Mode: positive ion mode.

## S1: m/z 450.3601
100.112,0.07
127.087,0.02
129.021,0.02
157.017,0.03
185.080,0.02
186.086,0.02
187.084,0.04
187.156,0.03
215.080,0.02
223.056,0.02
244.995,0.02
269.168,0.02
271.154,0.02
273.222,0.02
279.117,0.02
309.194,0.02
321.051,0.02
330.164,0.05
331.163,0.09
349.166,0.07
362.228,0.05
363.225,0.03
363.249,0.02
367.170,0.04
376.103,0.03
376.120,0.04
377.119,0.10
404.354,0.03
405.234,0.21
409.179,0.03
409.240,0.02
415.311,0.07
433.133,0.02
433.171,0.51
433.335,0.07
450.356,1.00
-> Precursor loses NH3 to 433.335. Low-mass fragments fit 100.112 C6H14N+. It comes off at 85 s.

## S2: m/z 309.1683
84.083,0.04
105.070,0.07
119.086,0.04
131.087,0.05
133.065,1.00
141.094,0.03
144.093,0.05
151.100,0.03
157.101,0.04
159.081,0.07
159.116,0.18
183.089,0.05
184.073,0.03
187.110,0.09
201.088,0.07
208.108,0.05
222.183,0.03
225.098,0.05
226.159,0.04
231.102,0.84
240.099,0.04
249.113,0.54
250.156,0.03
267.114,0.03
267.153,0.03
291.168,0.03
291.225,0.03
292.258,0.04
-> Low-mass fragments fit 159.116 C12H15+, 105.070 C8H9+. Candidate ion formulas, none certain: C17H25O5+ 0.18. It comes off at 73 s.

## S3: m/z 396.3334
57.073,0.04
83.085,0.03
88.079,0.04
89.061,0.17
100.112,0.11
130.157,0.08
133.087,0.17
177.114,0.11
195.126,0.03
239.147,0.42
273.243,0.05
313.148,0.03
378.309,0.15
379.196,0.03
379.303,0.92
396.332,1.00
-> Best ion formula, uncertain: C20H46NO6+. This scan alone may not settle the call. It comes off at 68 s.

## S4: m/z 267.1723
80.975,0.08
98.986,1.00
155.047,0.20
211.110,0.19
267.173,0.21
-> Composition C12H28O4P+; not identified further. This scan alone may not settle the call. It comes off at 69 s.

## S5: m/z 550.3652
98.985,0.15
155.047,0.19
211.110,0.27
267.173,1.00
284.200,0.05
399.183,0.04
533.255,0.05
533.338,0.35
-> Best ion formula, uncertain: C24H58NO8P2+. Another ion of the same compound would help confirm this. (p = 0.71). It comes off at 69 s.
Peak assignments: m/z 533.338 C24H55O8P2+ (loss of NH3); m/z 284.200 C19H26NO+; m/z 267.173 C12H28O4P+; m/z 211.110 C8H20O4P+; m/z 155.047 C4H12O4P+; m/z 98.985 H4O4P+

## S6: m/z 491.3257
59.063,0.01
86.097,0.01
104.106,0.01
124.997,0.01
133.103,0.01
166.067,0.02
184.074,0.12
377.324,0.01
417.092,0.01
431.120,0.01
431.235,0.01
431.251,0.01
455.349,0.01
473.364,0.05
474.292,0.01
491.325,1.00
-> Tentatively the lipid SM 19:2;O2 (C24H47N2O6P, [M+H]+). This scan alone may not settle the call. (p = 0.67). It comes off at 71 s.
Peak assignments: m/z 491.325 precursor; m/z 184.074 C5H15NO4P+; m/z 124.997 C4HN2O3+; m/z 104.106 C5H14NO+; m/z 86.097 C5H12N+

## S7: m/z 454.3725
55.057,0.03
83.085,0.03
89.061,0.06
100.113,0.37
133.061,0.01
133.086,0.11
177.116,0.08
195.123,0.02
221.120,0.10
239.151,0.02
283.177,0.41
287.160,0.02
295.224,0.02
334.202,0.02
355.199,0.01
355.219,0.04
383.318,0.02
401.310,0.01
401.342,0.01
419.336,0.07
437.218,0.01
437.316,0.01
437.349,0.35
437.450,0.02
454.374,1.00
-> Best ion formula, uncertain: C23H52NO7+. It comes off at 83 s.

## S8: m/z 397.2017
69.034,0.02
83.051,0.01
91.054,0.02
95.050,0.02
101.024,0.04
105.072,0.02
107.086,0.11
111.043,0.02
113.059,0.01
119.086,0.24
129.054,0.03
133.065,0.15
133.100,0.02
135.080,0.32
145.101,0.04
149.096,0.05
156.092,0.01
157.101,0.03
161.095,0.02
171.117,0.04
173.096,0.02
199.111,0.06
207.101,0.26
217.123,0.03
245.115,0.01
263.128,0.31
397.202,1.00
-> Best ion formula, uncertain: C24H29O5+. (p = 0.58). It comes off at 68 s.
Possible structures for C24H30O6 [M+H-H2O]+ (probability): 0.10 Dimethyldibenzylidene sorbitol, Cc1ccc(C2OC3COC(c4ccc(C)c(C)c4)OC3C(C(O)CO)O2)cc1C; 0.03 Cc1cc(C)cc(C2OC3COC(c4cc(C)cc(C)c4)OC3C(C(O)CO)O2)c1; 0.87 not listed
Peak assignments: m/z 397.202 precursor; m/z 263.128 C15H19O4+ (loss of C9H10O); m/z 217.123 C14H17O2+ (loss of C10H12O3); m/z 207.101 C12H15O3+ (loss of C12H14O2); m/z 199.111 C14H15O+ (loss of C10H14O4); m/z 173.096 C12H13O+; m/z 171.117 C13H15+; m/z 161.095 C11H13O+; m/z 157.101 C12H13+; m/z 149.096 C10H13O+; m/z 145.101 C11H13+; m/z 135.080 C9H11O+; m/z 133.100 C10H13+; m/z 133.065 C9H9O+; m/z 129.054 C6H9O3+; m/z 119.086 C9H11+; m/z 111.043 C6H7O2+; m/z 107.086 C8H11+; m/z 101.024 C4H5O3+; m/z 95.050 C6H7O+; m/z 91.054 C7H7+; m/z 69.034 C4H5O+

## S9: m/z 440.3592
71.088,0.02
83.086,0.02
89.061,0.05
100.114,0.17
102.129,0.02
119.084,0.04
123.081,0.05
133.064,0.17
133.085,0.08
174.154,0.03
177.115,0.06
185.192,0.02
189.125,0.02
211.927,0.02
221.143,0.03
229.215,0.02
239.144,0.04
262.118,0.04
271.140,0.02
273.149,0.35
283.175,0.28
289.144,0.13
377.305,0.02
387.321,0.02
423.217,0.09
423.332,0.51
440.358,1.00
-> Composition C22H50NO7+; not identified further. This scan alone may not settle the call. It comes off at 66 s.

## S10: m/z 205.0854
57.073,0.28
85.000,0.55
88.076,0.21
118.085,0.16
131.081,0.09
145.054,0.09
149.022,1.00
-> Composition C12H13O3+; not identified further. This scan alone may not settle the call. It comes off at 67 s.

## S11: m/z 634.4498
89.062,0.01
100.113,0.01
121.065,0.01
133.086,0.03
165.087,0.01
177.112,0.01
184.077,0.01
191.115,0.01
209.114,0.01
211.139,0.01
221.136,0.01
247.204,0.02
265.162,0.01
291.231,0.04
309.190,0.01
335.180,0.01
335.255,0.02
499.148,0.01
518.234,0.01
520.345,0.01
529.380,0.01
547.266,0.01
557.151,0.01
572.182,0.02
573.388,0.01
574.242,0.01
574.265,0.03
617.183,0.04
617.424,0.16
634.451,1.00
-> Likely Nonoxynol-9, CCCCCCCCCc1ccc(OCCOCCOCCOCCOCCOCCOCCOCCOCCO)cc1 (C33H60O10, [M+NH4]+). This scan alone may not settle the call. (p = 0.79). It comes off at 79 s.
Possible structures for C33H60O10 [M+NH4]+ (probability): 0.79 Nonoxynol-9, CCCCCCCCCc1ccc(OCCOCCOCCOCCOCCOCCOCCOCCOCCO)cc1; 0.03 CCC(C)CC(C)(CC)c1ccc(OCCOCCOCCOCCOCCOCCOCCOCCOCCO)cc1; 0.18 not listed
Peak assignments: m/z 634.451 precursor; m/z 617.424 C33H61O10+ (loss of NH3); m/z 291.231 C19H31O2+ from *CCOCCOc1ccc(CCCCCCCCC)cc1; m/z 247.204 C17H27O+ from *CCOc1ccc(CCCCCCCCC)cc1; m/z 177.112 C8H17O4+ from *CCOCCOCCOCCO; m/z 133.086 C6H13O3+ from *CCOCCOCCO

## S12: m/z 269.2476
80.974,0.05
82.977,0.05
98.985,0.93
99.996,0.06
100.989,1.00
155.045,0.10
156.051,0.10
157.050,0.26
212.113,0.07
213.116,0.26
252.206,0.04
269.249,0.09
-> Best ion formula, uncertain: C17H33O2+. This scan alone may not settle the call. Much of the strong signal is not assigned to this ion. It comes off at 67 s.

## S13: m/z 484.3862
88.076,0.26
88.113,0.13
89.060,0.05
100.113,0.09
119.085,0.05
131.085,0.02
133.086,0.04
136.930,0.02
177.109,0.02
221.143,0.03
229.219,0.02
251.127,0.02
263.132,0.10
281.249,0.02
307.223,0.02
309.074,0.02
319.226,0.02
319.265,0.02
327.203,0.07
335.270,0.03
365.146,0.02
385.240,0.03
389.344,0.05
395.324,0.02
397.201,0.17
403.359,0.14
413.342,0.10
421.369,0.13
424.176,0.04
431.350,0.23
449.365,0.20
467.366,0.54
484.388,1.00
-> Low-mass fragments fit 119.085 C9H11+, 100.113 C6H14N+, 89.060 C4H9O2+, 88.076 C4H10NO+. It comes off at 69 s.

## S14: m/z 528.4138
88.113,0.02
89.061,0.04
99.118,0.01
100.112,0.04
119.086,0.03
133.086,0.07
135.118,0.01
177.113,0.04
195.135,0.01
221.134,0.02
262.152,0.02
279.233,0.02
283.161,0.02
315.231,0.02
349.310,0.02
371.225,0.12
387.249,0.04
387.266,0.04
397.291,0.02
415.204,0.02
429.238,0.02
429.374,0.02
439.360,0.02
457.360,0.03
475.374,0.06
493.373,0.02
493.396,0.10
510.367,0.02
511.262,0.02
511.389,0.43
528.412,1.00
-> Composition C26H58NO9+; not identified further. This scan alone may not settle the call. It comes off at 66 s.

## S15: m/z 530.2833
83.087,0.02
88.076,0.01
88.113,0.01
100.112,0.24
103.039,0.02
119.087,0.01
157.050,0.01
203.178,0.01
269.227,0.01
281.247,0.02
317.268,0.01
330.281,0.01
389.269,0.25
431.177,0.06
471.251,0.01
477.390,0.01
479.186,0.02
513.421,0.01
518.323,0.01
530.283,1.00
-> Low-mass fragments fit 103.039 C4H7O3+, 100.112 C6H14N+. It comes off at 81 s.

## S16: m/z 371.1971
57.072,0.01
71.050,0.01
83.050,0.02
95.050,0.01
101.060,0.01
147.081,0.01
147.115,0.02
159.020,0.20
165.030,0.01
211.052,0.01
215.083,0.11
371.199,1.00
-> Likely metal adduct ion. (p = 0.51). It comes off at 75 s.

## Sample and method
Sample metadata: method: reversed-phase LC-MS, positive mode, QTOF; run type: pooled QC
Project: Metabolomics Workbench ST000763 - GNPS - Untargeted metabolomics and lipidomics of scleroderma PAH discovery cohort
